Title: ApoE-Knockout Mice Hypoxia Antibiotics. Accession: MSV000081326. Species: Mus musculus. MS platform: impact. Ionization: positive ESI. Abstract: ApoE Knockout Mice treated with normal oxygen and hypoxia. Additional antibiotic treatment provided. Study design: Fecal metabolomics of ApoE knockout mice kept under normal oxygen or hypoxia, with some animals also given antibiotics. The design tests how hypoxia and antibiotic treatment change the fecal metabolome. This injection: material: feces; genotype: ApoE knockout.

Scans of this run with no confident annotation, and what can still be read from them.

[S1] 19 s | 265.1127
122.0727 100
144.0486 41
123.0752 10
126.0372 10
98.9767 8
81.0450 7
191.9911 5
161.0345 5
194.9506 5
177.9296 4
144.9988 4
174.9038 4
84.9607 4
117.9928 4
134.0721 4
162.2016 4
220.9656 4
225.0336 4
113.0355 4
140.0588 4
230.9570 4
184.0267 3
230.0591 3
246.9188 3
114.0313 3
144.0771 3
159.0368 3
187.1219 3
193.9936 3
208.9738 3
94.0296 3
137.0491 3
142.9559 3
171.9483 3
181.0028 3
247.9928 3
Ion formula probably C12H17N4OS+. Class: Diazines.
Annotated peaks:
  81.0450 C4H5N2+
  122.0727 C8H10O+•
  126.0372 C6H8NS+
  144.0486 C6H10NOS+

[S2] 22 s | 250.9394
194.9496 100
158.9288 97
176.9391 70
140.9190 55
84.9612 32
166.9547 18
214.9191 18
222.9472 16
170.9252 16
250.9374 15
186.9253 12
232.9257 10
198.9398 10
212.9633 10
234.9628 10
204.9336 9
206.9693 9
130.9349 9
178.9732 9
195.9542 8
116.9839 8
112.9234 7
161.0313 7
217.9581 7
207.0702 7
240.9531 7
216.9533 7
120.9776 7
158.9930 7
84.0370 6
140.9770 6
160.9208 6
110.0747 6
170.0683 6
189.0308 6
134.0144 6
Likely inorganic or metal-containing ion.

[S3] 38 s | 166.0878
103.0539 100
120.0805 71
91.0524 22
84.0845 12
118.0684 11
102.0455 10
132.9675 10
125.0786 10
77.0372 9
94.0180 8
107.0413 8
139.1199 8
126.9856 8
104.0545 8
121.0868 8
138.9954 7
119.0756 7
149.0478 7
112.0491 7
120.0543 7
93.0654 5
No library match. No confident formula. Small ions: 120.0805 C8H10N+, 103.0539 C8H7+. Possible markers: 120.0805 (phenylalanine immonium).

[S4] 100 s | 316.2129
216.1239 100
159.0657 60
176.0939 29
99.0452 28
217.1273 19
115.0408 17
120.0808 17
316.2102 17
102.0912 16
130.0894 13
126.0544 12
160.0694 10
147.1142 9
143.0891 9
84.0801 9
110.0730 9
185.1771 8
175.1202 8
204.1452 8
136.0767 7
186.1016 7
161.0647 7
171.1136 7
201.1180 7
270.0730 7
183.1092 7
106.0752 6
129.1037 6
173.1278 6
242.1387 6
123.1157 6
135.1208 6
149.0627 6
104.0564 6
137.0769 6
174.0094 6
Ion C16H30NO5+, likely [M+H]+ of C16H29NO5; structure open.
Structure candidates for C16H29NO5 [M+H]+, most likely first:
  COC(=O)CCC(=O)OCCN1C(C)(C)CC(O)CC1(C)C, p=40%
  C=C(CC(=O)OC)OOCCN1C(C)(C)CC(O)CC1(C)C, p=6%
  something else, p=54%
Annotated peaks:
  84.0801 C5H10N+
  99.0452 C5H7O2+
  102.0912 C5H12NO+
  120.0808 C8H10N+
  126.0544 C6H8NO2+
  136.0767 C8H10NO+
  159.0657 C7H11O4+
  216.1239 C10H18NO4+
  242.1387 C12H20NO4+
  316.2102 C16H30NO5+ (precursor)

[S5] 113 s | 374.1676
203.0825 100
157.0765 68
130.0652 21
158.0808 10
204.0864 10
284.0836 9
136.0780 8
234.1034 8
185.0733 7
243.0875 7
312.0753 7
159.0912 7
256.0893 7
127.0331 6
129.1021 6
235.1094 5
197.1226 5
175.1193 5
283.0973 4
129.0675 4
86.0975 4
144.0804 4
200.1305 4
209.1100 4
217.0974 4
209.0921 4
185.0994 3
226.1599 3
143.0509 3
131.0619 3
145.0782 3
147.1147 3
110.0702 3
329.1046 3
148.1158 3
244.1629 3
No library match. No confident formula. Small ions: 157.0765 C10H9N2+, 130.0652 C9H8N+. Possible markers: 130.0652 (indole methylene).

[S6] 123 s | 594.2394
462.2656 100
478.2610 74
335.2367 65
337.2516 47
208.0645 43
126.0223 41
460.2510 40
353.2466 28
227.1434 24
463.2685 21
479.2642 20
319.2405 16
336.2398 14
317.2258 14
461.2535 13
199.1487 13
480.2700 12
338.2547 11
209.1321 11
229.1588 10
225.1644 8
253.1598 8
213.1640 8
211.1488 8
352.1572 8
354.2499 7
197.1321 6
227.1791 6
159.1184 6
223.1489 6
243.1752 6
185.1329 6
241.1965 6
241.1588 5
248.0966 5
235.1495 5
Ion formula probably C26H44NO10S2+. Class: Steroids and steroid derivatives.
Structure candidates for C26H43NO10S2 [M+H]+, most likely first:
  CC(CCC(=O)NCCS(=O)(=O)O)C1CCC2C3C(O)C=C4CC(OS(=O)(=O)O)CCC4(C)C3CC(O)C12C, p=30%
  something else, p=70%
Annotated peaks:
  126.0223 C2H8NO3S+
  185.1329 C14H17+
  197.1321 C15H17+
  199.1487 C15H19+
  208.0645 C7H14NO4S+
  209.1321 C16H17+
  211.1488 C16H19+
  213.1640 C16H21+
  223.1489 C17H19+
  225.1644 C17H21+
  227.1434 C16H19O+
  227.1791 C17H23+
  229.1588 C16H21O+
  235.1495 C18H19+
  241.1588 C17H21O+
  241.1965 C18H25+
  243.1752 C17H23O+
  248.0966 C10H18NO4S+
  253.1598 C18H21O+
  317.2258 C24H29+
  335.2367 C24H31O+
  337.2516 C24H33O+
  352.1572 C18H26NO4S+
  353.2466 C24H33O2+
  460.2510 C23H40O7S+•
  480.2700 C26H40O8+•

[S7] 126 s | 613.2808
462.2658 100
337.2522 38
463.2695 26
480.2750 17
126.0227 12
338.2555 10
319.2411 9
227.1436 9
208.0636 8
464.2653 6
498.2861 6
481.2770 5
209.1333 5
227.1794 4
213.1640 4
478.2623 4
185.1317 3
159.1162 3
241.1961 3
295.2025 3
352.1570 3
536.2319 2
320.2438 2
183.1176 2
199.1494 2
[M+NH4]+ of C26H45NO10S2; a weak lead is 3-Sulfocholyltaurine, CC(CCC(=O)NCCS(=O)(=O)O)C1CCC2C3C(O)CC4CC(OS(=O)(=O)O)CCC4(C)C3CC(O)C12C or something close to it. Class: Steroids and steroid derivatives.
Structure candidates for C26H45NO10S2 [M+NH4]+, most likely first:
  3-Sulfocholyltaurine, CC(CCC(=O)NCCS(=O)(=O)O)C1CCC2C3C(O)CC4CC(OS(=O)(=O)O)CCC4(C)C3CC(O)C12C, p=28%
  CC(CCC(=O)NCCS(=O)(=O)O)C1CCC2C3C(OS(=O)(=O)O)CC4CC(O)CCC4(C)C3CC(O)C12C, p=14%
  CC(CCC(=O)NCCS(=O)(=O)O)C1CCC2C3C(O)CC4CC(O)CCC4(C)C3CC(OS(=O)(=O)O)C12C (in silico), p=3%
  something else, p=55%
Annotated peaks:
  126.0227 C2H8NO3S+
  208.0636 C7H14NO4S+
  213.1640 C16H21+
  227.1436 C16H19O+
  227.1794 C17H23+
  464.2653 C25H38NO7+

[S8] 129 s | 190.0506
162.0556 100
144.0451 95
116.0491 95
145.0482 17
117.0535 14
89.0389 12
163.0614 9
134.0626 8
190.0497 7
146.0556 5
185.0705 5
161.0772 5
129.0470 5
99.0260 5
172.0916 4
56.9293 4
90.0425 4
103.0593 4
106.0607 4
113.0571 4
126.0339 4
Likely Kynurenic acid, O=C(O)c1cc(=O)c2ccccc2[nH]1 (C10H7NO3, [M+H]+). Class: Quinolines and derivatives. This scan alone may not settle the call.
Structure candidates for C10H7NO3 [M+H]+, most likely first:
  Kynurenic acid, O=C(O)c1cc(=O)c2ccccc2[nH]1, p=82%
  something else, p=18%
Annotated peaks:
  89.0389 C7H5+
  116.0491 C8H6N+
  144.0451 C9H6NO+
  162.0556 C9H8NO2+
  190.0497 C10H8NO3+ (precursor)

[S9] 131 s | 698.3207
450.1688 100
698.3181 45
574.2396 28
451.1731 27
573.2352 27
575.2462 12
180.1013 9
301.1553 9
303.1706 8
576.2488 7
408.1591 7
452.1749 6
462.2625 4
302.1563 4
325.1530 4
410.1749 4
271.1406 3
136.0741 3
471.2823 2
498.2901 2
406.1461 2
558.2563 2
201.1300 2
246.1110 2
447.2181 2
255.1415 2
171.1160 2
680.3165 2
Ion C35H48N5O8S+, likely [M+H]+ of C35H47N5O8S; structure open.
Structure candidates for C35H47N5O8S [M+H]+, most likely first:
  C=CC1=C(C)C(Cc2[nH]c(Cc3[nH]c(CC4NC(=O)C(CC)=C4C)c(C)c3CCC(=O)O)c(CCC(=O)NCCS(=O)(=O)O)c2C)NC1=O (in silico), p=15%
  something else, p=85%
Annotated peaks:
  303.1706 C17H23N2O3+
  408.1591 C19H26N3O5S+
  574.2396 C32H36N3O5S+
  698.3181 C35H48N5O8S+ (precursor)

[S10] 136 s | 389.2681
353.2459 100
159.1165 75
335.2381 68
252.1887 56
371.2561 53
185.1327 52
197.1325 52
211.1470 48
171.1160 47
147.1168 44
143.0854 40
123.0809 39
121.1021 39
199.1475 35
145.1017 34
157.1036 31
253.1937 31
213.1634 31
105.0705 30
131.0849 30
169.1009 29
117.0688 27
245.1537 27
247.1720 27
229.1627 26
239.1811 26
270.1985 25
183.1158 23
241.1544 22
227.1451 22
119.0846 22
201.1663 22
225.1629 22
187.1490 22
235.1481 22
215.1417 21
Ion C24H37O4+, likely [M+H-2H2O]+ of C24H40O6; structure open. Class: Steroids and steroid derivatives.
Structure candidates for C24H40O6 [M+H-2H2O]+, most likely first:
  CC(CCC(=O)O)C1(O)CCC2C3C(O)CC4CC(O)CCC4(C)C3CC(O)C21C, p=6%
  2b-Hydroxycholate, CC(CCC(=O)O)C1CCC2C3C(O)CC4CC(O)C(O)CC4(C)C3CC(O)C12C, p=4%
  1beta-Hydroxycholic acid, CC(CCC(=O)O)C1CCC2C3C(O)CC4CC(O)CC(O)C4(C)C3CC(O)C12C, p=4%
  something else, p=86%
Annotated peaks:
  105.0705 C8H9+
  121.1021 C9H13+
  123.0809 C8H11O+
  131.0849 C10H11+
  143.0854 C11H11+
  145.1017 C11H13+
  147.1168 C11H15+
  159.1165 C12H15+
  169.1009 C13H13+
  185.1327 C14H17+
  187.1490 C14H19+
  197.1325 C15H17+
  199.1475 C15H19+
  213.1634 C16H21+
  225.1629 C17H21+
  239.1811 C18H23+
  245.1537 C16H21O2+
  252.1887 C19H24+•
  270.1985 C19H26O+•
  335.2381 C24H31O+
  353.2459 C24H33O2+

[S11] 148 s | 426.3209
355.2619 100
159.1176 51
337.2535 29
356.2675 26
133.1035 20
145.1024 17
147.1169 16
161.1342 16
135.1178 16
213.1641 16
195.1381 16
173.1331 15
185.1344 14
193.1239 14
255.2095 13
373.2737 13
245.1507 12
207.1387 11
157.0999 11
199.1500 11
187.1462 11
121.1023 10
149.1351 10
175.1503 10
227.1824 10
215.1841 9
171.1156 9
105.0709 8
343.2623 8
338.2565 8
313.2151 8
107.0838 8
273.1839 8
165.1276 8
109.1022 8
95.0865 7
Likely Muricholic acid, CC(CCC(=O)O)C1CCC2C3C(O)C(O)C4CC(O)CCC4(C)C3CCC12C (C24H40O5, [M+NH4]+). Class: Steroids and steroid derivatives.
Structure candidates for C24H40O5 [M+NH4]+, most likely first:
  Muricholic acid, CC(CCC(=O)O)C1CCC2C3C(O)C(O)C4CC(O)CCC4(C)C3CCC12C, p=71%
  CC(CCC(=O)O)C1CCC2C3C(O)CC4CC(O)CCC4(C)C3C(O)CC12C, p=5%
  something else, p=24%
Annotated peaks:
  95.0865 C7H11+
  105.0709 C8H9+
  109.1022 C8H13+
  121.1023 C9H13+
  135.1178 C10H15+
  145.1024 C11H13+
  147.1169 C11H15+
  159.1176 C12H15+
  165.1276 C11H17O+
  173.1331 C13H17+
  193.1239 C12H17O2+
  195.1381 C12H19O2+
  207.1387 C13H19O2+
  213.1641 C16H21+
  313.2151 C21H29O2+
  337.2535 C24H33O+
  343.2623 C23H35O2+
  355.2619 C24H35O2+
  373.2737 C24H37O3+

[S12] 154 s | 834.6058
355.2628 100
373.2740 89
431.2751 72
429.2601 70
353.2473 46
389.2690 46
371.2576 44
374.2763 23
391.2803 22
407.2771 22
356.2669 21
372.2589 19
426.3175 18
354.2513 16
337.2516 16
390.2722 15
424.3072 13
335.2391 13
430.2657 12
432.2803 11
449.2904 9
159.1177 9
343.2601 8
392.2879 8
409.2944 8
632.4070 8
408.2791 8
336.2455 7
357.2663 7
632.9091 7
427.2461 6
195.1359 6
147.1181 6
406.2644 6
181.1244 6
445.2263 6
Ion C48H84NO10+, likely [M+NH4]+ of C48H80O10; structure open. Class: Steroids and steroid derivatives.
Annotated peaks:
  147.1181 C11H15+
  159.1177 C12H15+
  335.2391 C24H31O+
  337.2516 C24H33O+
  353.2473 C24H33O2+
  355.2628 C24H35O2+
  371.2576 C24H35O3+
  373.2740 C24H37O3+
  389.2690 C24H37O4+
  409.2944 C24H41O5+
  424.3072 C24H42NO5+
  426.3175 C31H40N+
  427.2461 C26H35O5+
  429.2601 C33H33+
  431.2751 C33H35+
  449.2904 C26H41O6+

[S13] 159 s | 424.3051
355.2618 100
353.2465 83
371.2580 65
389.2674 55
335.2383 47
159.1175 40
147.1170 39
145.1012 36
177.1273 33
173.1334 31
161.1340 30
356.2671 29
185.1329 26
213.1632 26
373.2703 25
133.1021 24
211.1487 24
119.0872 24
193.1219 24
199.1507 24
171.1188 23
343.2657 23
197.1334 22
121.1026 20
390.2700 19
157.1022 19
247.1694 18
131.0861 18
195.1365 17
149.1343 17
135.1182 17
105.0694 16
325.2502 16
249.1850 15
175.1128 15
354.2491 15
Ion C24H42NO5+, likely [M+NH4]+ of C24H38O5; structure open. Class: Steroids and steroid derivatives.
Structure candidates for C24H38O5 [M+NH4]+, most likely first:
  CC(CCC(=O)O)C1CCC2C3C(O)C(=O)C4CC(O)CCC4(C)C3CCC12C, p=6%
  CC(CCC(=O)O)C1CCC2C3C(=CC(O)C12C)C1(C)CCC(O)CC1CC3O, p=6%
  something else, p=88%
Annotated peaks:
  105.0694 C8H9+
  131.0861 C10H11+
  133.1021 C10H13+
  135.1182 C10H15+
  145.1012 C11H13+
  147.1170 C11H15+
  157.1022 C12H13+
  159.1175 C12H15+
  173.1334 C13H17+
  175.1128 C12H15O+
  177.1273 C12H17O+
  185.1329 C14H17+
  193.1219 C12H17O2+
  197.1334 C15H17+
  211.1487 C16H19+
  213.1632 C16H21+
  247.1694 C16H23O2+
  249.1850 C16H25O2+
  335.2383 C24H31O+
  343.2657 C23H35O2+
  353.2465 C24H33O2+
  371.2580 C24H35O3+
  389.2674 C24H37O4+

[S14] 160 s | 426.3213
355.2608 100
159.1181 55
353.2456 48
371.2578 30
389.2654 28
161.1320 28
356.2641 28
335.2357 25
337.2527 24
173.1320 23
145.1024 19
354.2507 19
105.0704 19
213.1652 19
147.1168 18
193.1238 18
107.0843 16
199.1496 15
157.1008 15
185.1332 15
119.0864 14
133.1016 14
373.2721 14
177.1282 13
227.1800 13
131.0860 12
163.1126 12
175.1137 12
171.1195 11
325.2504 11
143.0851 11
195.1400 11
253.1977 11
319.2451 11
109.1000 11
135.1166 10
Composition C24H44NO5+; not identified further.

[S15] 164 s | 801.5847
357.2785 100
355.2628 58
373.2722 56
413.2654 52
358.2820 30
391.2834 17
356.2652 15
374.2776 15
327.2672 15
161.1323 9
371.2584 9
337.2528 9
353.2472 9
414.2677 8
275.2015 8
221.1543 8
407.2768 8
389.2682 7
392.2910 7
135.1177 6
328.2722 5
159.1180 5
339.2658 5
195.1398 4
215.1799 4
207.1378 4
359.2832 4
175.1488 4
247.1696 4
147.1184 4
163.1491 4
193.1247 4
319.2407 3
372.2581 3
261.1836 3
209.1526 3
Ion formula probably C48H81O9+. This scan alone may not settle the call.
Structure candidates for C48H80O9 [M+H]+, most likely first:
  CC(CCC(=O)O)C1CCC(C)C2C(O)CC3CC(OC(=O)CCC(C)C4CCC5C6C(O)CC7CC(O)CCC7(C)C6CC(O)C45C)CCC3(C)C2CC(O)C1, p=25%
  something else, p=75%
Annotated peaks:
  135.1177 C10H15+
  159.1180 C12H15+
  161.1323 C12H17+
  221.1543 C14H21O2+
  275.2015 C18H27O2+
  327.2672 C23H35O+
  337.2528 C24H33O+
  353.2472 C24H33O2+
  355.2628 C24H35O2+
  357.2785 C24H37O2+
  371.2584 C24H35O3+
  373.2722 C24H37O3+
  389.2682 C24H37O4+
  391.2834 C24H39O4+
  407.2768 C31H35+

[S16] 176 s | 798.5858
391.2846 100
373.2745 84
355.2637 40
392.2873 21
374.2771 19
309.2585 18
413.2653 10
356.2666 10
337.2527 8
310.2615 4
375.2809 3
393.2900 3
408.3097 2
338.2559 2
Ion formula probably C48H80NO8+. This ion alone may not settle the call.
Annotated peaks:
  309.2585 C23H33+
  337.2527 C24H33O+
  355.2637 C24H35O2+
  373.2745 C24H37O3+
  391.2846 C24H39O4+
